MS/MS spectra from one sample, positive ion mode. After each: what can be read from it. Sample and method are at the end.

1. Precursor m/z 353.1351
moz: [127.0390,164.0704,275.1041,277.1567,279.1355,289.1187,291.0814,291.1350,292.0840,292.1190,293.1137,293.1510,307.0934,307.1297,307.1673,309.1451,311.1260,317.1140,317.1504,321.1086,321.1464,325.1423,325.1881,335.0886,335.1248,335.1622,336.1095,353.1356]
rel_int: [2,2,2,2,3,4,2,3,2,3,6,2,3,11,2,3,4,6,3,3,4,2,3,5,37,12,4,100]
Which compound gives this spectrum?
Likely metal adduct ion. Estimated probability 0.52. Retention time: 152 s.

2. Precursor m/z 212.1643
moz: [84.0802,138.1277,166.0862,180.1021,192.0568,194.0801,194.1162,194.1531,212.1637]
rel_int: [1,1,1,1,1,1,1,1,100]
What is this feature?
Best ion formula, uncertain: C12H22NO2+. Retention time: 162 s.

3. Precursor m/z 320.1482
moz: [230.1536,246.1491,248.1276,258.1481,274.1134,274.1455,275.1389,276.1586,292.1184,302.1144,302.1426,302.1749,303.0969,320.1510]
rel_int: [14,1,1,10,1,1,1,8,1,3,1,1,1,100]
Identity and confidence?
Neutral losses: CO2 to 276.1586. Formula candidates: C17H22NO5+, score 0.70. Top candidate: [M+H]+ of C17H21NO5. Assuming C17H22NO5+: fragment formulas: 276.1586 C16H22NO3+, 258.1481 C16H20NO2+, 248.1276 C14H18NO3+, 230.1536 C15H20NO+. Retention time: 160 s.

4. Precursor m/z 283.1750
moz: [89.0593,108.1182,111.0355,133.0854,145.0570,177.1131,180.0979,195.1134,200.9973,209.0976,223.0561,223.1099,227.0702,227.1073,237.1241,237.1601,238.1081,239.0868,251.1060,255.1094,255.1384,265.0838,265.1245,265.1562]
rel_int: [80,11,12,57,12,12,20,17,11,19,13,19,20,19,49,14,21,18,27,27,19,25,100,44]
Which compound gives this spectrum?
Fragments with one fitting formula: 133.0854 C6H13O3+, 89.0593 C4H9O2+. Commonly read as 133.0854 (polyethylene glycol unit), 89.0593 (polyethylene glycol unit), though other structures fit. Retention time: 165 s.

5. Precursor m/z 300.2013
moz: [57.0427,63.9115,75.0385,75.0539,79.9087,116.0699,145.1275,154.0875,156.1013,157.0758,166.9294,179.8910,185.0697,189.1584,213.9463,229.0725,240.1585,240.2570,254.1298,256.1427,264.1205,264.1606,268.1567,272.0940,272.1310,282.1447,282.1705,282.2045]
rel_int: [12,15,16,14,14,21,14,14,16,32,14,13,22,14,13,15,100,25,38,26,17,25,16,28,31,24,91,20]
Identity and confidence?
Best ion formula, uncertain: C12H30NO7+. This scan alone may not settle the call. Retention time: 167 s.

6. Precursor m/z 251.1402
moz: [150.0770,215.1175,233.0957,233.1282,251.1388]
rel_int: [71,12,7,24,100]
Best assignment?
Neutral losses: H2O to 233.1282, 2 H2O to 215.1175. Retention time: 164 s.

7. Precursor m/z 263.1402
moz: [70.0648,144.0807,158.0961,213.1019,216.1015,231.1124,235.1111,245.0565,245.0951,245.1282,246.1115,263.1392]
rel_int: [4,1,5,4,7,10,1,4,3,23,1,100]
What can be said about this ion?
Neutral losses: H2O to 245.1282, CH4O to 231.1124. Fragments with one fitting formula: 158.0961 C11H12N+, 70.0648 C4H8N+. Commonly read as 70.0648 (proline immonium), though other structures fit. Retention time: 163 s.

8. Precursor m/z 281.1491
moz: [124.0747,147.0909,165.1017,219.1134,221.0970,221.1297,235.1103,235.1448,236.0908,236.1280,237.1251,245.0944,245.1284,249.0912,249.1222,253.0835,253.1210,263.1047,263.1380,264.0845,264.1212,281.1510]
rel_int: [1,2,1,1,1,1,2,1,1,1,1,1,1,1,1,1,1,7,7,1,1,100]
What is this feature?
Neutral losses: NH3 to 264.1212, H2O to 263.1380, CH4O to 249.1222, 2 H2O to 245.1284. Fragments with one fitting formula: 165.1017 C9H13N2O+, 147.0909 C9H11N2+, 124.0747 C7H10NO+. Retention time: 157 s.

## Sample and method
Source given for the study: environmental samples
MS platform: LTQ Orbitrap Elite
Setting: coastal pier, diel sampling
Method: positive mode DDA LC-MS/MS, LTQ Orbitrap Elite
Material: seawater dissolved organic matter
Extract: PPL solid-phase extraction
Title: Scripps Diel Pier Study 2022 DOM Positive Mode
